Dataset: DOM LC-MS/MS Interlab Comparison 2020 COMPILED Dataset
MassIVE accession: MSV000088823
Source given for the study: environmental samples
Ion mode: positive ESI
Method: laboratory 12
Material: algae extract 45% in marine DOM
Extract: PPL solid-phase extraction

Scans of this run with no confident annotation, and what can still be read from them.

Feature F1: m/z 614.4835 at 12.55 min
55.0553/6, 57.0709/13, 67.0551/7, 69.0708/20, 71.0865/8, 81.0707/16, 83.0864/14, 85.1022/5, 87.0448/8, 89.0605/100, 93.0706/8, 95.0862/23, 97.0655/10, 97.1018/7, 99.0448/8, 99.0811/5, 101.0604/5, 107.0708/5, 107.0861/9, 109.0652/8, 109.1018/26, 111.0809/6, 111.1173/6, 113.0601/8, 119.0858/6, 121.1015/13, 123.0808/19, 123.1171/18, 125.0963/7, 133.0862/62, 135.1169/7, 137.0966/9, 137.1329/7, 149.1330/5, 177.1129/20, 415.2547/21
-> By mass alone: 137.1329 C10H17+, 135.1169 C10H15+, 123.1171 C9H15+, 119.0858 C9H11+, 111.1173 C8H15+, 109.1018 C8H13+, 107.0861 C8H11+, 99.0448 C5H7O2+, 97.1018 C7H13+, 97.0655 C6H9O+, 95.0862 C7H11+, 93.0706 C7H9+, 89.0605 C4H9O2+, 87.0448 C4H7O2+, 85.1022 C6H13+, 83.0864 C6H11+, 81.0707 C6H9+, 71.0865 C5H11+, 69.0708 C5H9+, 67.0551 C5H7+, 57.0709 C4H9+, 55.0553 C4H7+. Possible markers: 89.0605 (polyethylene glycol unit). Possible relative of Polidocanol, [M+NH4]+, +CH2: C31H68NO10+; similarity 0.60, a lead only.

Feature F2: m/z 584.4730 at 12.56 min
55.0553/7 C4H7+, 57.0709/13 C4H9+, 67.0552/7 C5H7+, 69.0708/19 C5H9+, 71.0865/9 C5H11+, 81.0706/11 C6H9+, 83.0864/13 C6H11+, 85.0656/6 C5H9O+, 85.1020/6 C6H13+, 87.0449/6 C4H7O2+, 89.0605/100 C4H9O2+, 93.0708/5 C7H9+, 95.0862/21 C7H11+, 97.0655/10 C6H9O+, 97.1017/9 C7H13+, 99.0448/6 C5H7O2+, 101.0605/5 C5H9O2+, 107.0862/13 C8H11+, 109.0652/6 C7H9O+, 109.1018/26 C8H13+, 111.0807/8 C7H11O+, 111.1173/6 C8H15+, 113.0602/7 C6H9O2+, 115.0757/5 C6H11O2+, 119.0861/8 C9H11+, 121.1016/14, 123.0808/19, 123.1172/18 C9H15+, 125.0964/6 C8H13O+, 133.0862/64, 135.1172/6 C10H15+, 137.0961/7 C9H13O+, 149.1326/6 C11H17+, 151.1484/5 C11H19+, 177.1127/20 C8H17O4+, 371.2283/28 C16H35O9+
-> Tentatively CCCCCCCCCCCCCCOCCOCCOCCOCCOCCOCCOCCOCCO or a related isomer (C30H62O9, [M+NH4]+). A better scan would help confirm this.
Chance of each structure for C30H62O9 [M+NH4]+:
CCCCCCCCCCCCCCOCCOCCOCCOCCOCCOCCOCCOCCO (56%)
not listed (44%)

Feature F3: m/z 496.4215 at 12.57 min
57.0709/8 C4H9+, 69.0708/6 C5H9+, 71.0864/8 C5H11+, 81.0706/4, 83.0861/5 C6H11+, 85.1020/5 C6H13+, 89.0603/100, 95.0860/7 C7H11+, 97.0654/3, 97.1016/4, 107.0708/4, 107.0859/4, 109.1016/8 C8H13+, 121.1014/5, 123.0807/6, 123.1169/5 C9H15+, 133.0860/57, 137.0960/3, 177.1124/15, 195.1226/4, 239.1477/3, 283.1750/43
-> C26H58NO7+; most likely C26H54O7 as [M+NH4]+. No structure assigned.
Chance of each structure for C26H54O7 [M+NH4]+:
3,6,9,12,15,18-Hexaoxadotriacontan-1-ol, CCCCCCCCCCCCCCOCCOCCOCCOCCOCCOCCO (30%)
CCCCCCCCCCCCC(C)OCCOCCOCCOCCOCCOCCO (in silico) (7%)
not listed (63%)

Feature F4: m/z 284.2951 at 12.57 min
55.0552/7 C4H7+, 57.0708/10 C4H9+, 67.0551/8 C5H7+, 69.0707/10 C5H9+, 71.0864/7 C5H11+, 81.0706/15 C6H9+, 83.0863/8 C6H11+, 85.1019/6 C6H13+, 88.0763/7 C4H10NO+, 89.0604/5, 93.0705/6 C7H9+, 95.0861/16 C7H11+, 97.0654/11 C6H9O+, 97.1016/7 C7H13+, 99.0447/4, 99.0809/7 C6H11O+, 101.0603/5, 102.0919/6 C5H12NO+, 107.0861/8 C8H11+, 109.0653/7, 109.1016/12 C8H13+, 111.0808/5 C7H11O+, 113.0601/6, 113.0964/6 C7H13O+, 119.0859/4, 121.1015/10, 123.0806/12, 123.1169/5 C9H15+, 125.0963/10 C8H13O+, 135.1169/6 C10H15+, 137.0963/5, 141.0910/7, 155.1066/7, 251.2008/5, 252.2038/6, 284.2950/100 C18H38NO+ (precursor)
-> Ion formula probably C18H38NO+.

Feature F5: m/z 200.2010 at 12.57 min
55.0552/2 C4H7+, 57.0708/8 C4H9+, 67.0551/6 C5H7+, 69.0708/5 C5H9+, 71.0500/3 C4H7O+, 71.0863/3 C5H11+, 74.0608/4 C3H8NO+, 74.0972/5 C4H12N+, 81.0706/10 C6H9+, 83.0862/3 C6H11+, 85.0655/4 C5H9O+, 88.0763/12 C4H10NO+, 91.0547/2, 93.0703/2 C7H9+, 95.0861/12 C7H11+, 97.0654/7 C6H9O+, 102.0918/8 C5H12NO+, 109.0653/2, 109.1014/4 C8H13+, 113.0601/2, 116.1073/3 C6H14NO+, 119.0859/3, 121.1016/2, 123.0806/5, 123.1172/2 C9H15+, 137.0961/2, 145.1012/3, 147.1169/3, 158.1539/11 C9H20NO+, 159.1168/7, 159.1577/3, 165.1274/3, 170.0959/3, 171.1038/4, 173.1327/3, 200.2008/100 C12H26NO+ (precursor)
-> C12H26NO+; most likely C12H25NO as [M+H]+. No structure assigned.

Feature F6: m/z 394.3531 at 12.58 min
55.0552/6 C4H7+, 57.0708/15 C4H9+, 67.0551/7 C5H7+, 69.0707/24 C5H9+, 71.0864/12 C5H11+, 81.0706/14 C6H9+, 83.0863/16 C6H11+, 85.0654/6 C5H9O+, 85.1020/7 C6H13+, 89.0603/100, 93.0704/6 C7H9+, 95.0861/24 C7H11+, 97.0654/12 C6H9O+, 97.1017/9 C7H13+, 99.0446/7 C5H7O2+, 107.0708/11 C4H11O3+, 107.0859/11 C8H11+, 109.0652/8 C7H9O+, 109.1016/31 C8H13+, 111.0808/6 C7H11O+, 111.1172/6 C8H15+, 113.0600/8 C6H9O2+, 121.1014/13, 123.0807/19, 123.1171/18 C9H15+, 125.0963/6 C8H13O+, 133.0860/44, 135.1169/7 C10H15+, 137.0961/9 C9H13O+, 137.1324/9 C10H17+, 149.1327/6 C11H17+, 151.0966/9 C6H15O4+, 151.1480/8, 177.1122/9, 195.1227/85, 196.1264/6
-> C21H48NO5+; most likely C21H44O5 as [M+NH4]+. No structure assigned. Likely class: Organooxygen compounds. A better scan would help confirm this.
Chance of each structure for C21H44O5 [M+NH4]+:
2-[2-[2-(2-tridecoxyethoxy)ethoxy]ethoxy]ethanol, CCCCCCCCCCCCCOCCOCCOCCOCCO (10%)
2-[2-[2-(2-tridecan-7-yloxyethoxy)ethoxy]ethoxy]ethanol, CCCCCCC(CCCCCC)OCCOCCOCCOCCO (5%)
CCCCCCCCCCCC(C)OCCOCCOCCOCCO (in silico) (4%)
not listed (81%)

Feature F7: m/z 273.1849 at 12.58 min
55.0551/12 C4H7+, 69.0707/14 C5H9+, 81.0705/15 C6H9+, 91.0548/14 C7H7+, 93.0705/17 C7H9+, 95.0861/26 C7H11+, 97.0653/16 C6H9O+, 101.0602/26 C5H9O2+, 105.0702/17 C8H9+, 107.0860/18 C8H11+, 109.0652/23 C7H9O+, 109.1017/19 C8H13+, 111.0443/30 C6H7O2+, 111.0808/24 C7H11O+, 113.0601/39 C6H9O2+, 119.0859/33 C9H11+, 121.1015/22, 123.0807/25, 131.0853/12, 133.1013/28, 135.0802/15, 145.1011/21 C11H13+, 147.1165/18, 149.0958/12, 157.1008/16, 159.1170/12 C12H15+, 161.0961/40 C11H13O+, 175.1118/16, 193.1223/29, 211.1321/16, 221.1170/17, 239.1274/31, 245.1899/18, 255.1746/20, 257.1396/13, 273.1854/100 C18H25O2+ (precursor)
-> Ion formula probably C18H25O2+. May be an in-source fragment.

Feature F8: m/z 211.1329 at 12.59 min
69.0707/28 C5H9+, 81.0706/32 C6H9+, 83.0499/21 C5H7O+, 83.0862/24 C6H11+, 85.0291/16 C4H5O2+, 91.0548/20 C7H7+, 93.0705/23 C7H9+, 94.0657/29, 95.0861/38 C7H11+, 97.0653/23 C6H9O+, 98.9847/29, 107.0860/40 C8H11+, 109.0652/40 C7H9O+, 109.1016/46 C8H13+, 111.0808/49 C7H11O+, 113.0601/19 C6H9O2+, 115.0757/20 C6H11O2+, 119.0607/35, 119.0858/25 C9H11+, 121.1015/18, 123.0807/53, 123.1171/35 C9H15+, 125.0962/20 C8H13O+, 133.1012/26, 135.0805/20, 137.0962/22 C9H13O+, 147.1169/27 C11H15+, 151.0758/17 C9H11O2+, 151.1118/100 C10H15O+, 153.0546/16 C8H9O3+, 153.0910/30 C9H13O2+, 165.1274/22 C11H17O+, 170.0965/18, 175.1120/21 C12H15O+, 193.1225/40, 211.1334/23 C12H19O3+ (precursor)
-> C12H19O3+; most likely C12H18O3 as [M+H]+. No structure assigned.

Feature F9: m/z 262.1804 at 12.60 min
57.0708/7 C4H9+, 58.0661/27 C3H8N+, 67.0551/2 C5H7+, 69.0708/3 C5H9+, 81.0707/3 C6H9+, 83.0861/2 C6H11+, 93.0704/2 C7H9+, 95.0861/5 C7H11+, 107.0859/4 C8H11+, 109.0652/2 C7H9O+, 109.1017/5 C8H13+, 119.0858/3 C9H11+, 121.1015/4, 123.0808/6, 123.1169/4 C9H15+, 133.1012/3, 135.1168/2 C10H15+, 137.0963/3 C9H13O+, 145.1015/2 C11H13+, 147.1170/2 C11H15+, 159.1169/2 C12H15+, 161.0962/3 C11H13O+, 161.1324/2, 165.0916/2 C10H13O2+, 175.1114/2, 179.1065/2, 189.0909/6, 203.1067/2, 203.1427/2, 205.1224/3, 206.1174/2, 207.1355/2, 217.1576/2, 220.1686/2, 245.1536/5, 262.1806/100 C16H24NO2+ (precursor)
-> Ion formula probably C16H24NO2+. A better scan would help confirm this.

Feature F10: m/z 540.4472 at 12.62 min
55.0552/3, 57.0708/11 C4H9+, 67.0552/4, 69.0707/12 C5H9+, 71.0864/9 C5H11+, 81.0706/7 C6H9+, 83.0862/8 C6H11+, 85.1019/6 C6H13+, 87.0447/5 C4H7O2+, 89.0604/100, 93.0704/4, 95.0862/12 C7H11+, 97.0653/7 C6H9O+, 97.1017/4 C7H13+, 99.0447/4 C5H7O2+, 99.0810/3, 101.0605/3, 107.0707/4, 107.0859/6 C8H11+, 109.0651/3, 109.1016/15 C8H13+, 111.0808/4 C7H11O+, 113.0600/5 C6H9O2+, 119.0859/4, 121.1016/7, 123.0807/9, 123.1169/8 C9H15+, 125.0963/3, 133.0860/60, 135.1167/5 C10H15+, 137.0959/5, 137.1328/4, 139.0753/4, 177.1122/18, 327.2011/34, 328.2052/3
-> Ion formula probably C28H62NO8+. A better scan would help confirm this.
Chance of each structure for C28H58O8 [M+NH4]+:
CCCCCCCCCCCCCCOCCOCCOCCOCCOCCOCCOCCO (24%)
not listed (76%)

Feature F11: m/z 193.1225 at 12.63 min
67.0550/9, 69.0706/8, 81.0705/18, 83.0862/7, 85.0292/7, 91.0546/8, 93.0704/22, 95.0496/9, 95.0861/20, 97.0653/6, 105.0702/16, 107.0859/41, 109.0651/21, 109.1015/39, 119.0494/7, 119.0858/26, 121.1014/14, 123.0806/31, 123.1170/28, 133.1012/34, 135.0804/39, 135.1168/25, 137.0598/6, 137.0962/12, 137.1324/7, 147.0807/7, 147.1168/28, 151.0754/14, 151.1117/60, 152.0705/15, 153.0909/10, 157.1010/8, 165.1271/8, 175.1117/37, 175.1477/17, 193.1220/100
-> Losses from the precursor: H2O to 175.1117, C2H2O to 151.1117, C3H6 to 151.0754, CH2O2 to 147.1168. By mass alone: 123.1170 C9H15+, 119.0858 C9H11+, 109.1015 C8H13+, 107.0859 C8H11+, 105.0702 C8H9+, 97.0653 C6H9O+, 95.0861 C7H11+, 95.0496 C6H7O+, 93.0704 C7H9+, 91.0546 C7H7+, 85.0292 C4H5O2+, 83.0862 C6H11+, 81.0705 C6H9+, 69.0706 C5H9+, 67.0550 C5H7+.

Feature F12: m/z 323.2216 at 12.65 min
55.0551/7 C4H7+, 57.0708/8 C4H9+, 67.0550/11 C5H7+, 69.0707/14 C5H9+, 71.0863/13 C5H11+, 81.0706/15 C6H9+, 83.0862/11 C6H11+, 93.0704/10 C7H9+, 95.0861/21 C7H11+, 97.0653/8 C6H9O+, 97.1017/8 C7H13+, 99.0809/12 C6H11O+, 107.0859/17 C8H11+, 109.0652/8 C7H9O+, 109.1016/25 C8H13+, 111.0443/7 C6H7O2+, 111.0808/8 C7H11O+, 113.0600/8 C6H9O2+, 119.0857/6 C9H11+, 121.1014/13, 123.0806/19, 123.1170/13 C9H15+, 125.0963/9 C8H13O+, 133.1015/6, 135.0805/7, 135.1167/7, 137.0962/12 C9H13O+, 151.1117/7 C10H15O+, 153.0909/6, 165.0910/24 C10H13O2+, 171.1015/7, 179.1067/10, 193.1223/100, 194.1257/9, 263.2005/6, 291.1950/26
-> C19H31O4+; most likely C19H30O4 as [M+H]+. No structure assigned.

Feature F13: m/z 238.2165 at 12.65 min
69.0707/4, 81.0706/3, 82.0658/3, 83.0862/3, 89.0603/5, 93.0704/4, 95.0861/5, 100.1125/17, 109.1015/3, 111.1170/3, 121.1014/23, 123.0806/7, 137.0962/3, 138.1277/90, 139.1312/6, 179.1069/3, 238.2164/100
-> By mass alone: 100.1125 C6H14N+, 95.0861 C7H11+.

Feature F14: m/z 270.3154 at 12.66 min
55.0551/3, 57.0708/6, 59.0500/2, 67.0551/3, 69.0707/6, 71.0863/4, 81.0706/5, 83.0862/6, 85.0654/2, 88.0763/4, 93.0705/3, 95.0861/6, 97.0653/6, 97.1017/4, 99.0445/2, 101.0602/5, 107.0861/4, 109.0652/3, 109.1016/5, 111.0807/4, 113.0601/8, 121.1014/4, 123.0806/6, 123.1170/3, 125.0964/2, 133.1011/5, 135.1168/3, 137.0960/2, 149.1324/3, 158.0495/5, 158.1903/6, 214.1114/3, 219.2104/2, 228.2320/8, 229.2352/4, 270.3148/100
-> By mass alone: 71.0863 C5H11+, 69.0707 C5H9+, 67.0551 C5H7+, 59.0500 C3H7O+, 57.0708 C4H9+, 55.0551 C4H7+.

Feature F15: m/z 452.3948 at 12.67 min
57.0708/9 C4H9+, 69.0707/7 C5H9+, 71.0863/7 C5H11+, 81.0705/4 C6H9+, 83.0863/5 C6H11+, 85.1019/6 C6H13+, 89.0603/100, 95.0860/8 C7H11+, 97.0652/4, 97.1018/3, 99.0447/3, 107.0861/3, 109.1016/9 C8H13+, 121.1014/4, 123.0808/5, 123.1171/5 C9H15+, 133.0860/58, 137.0962/4 C9H13O+, 151.0966/5 C6H15O4+, 177.1122/9, 195.1227/6, 239.1487/68, 240.1510/4
-> [M+NH4]+ of C24H50O6; probably CCCCCCCCCCCCCCOCCOCCOCCOCCOCCO or a near isomer. Likely class: Organooxygen compounds.
Chance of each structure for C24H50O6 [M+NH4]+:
CCCCCCCCCCCCCCOCCOCCOCCOCCOCCO (72%)
not listed (28%)
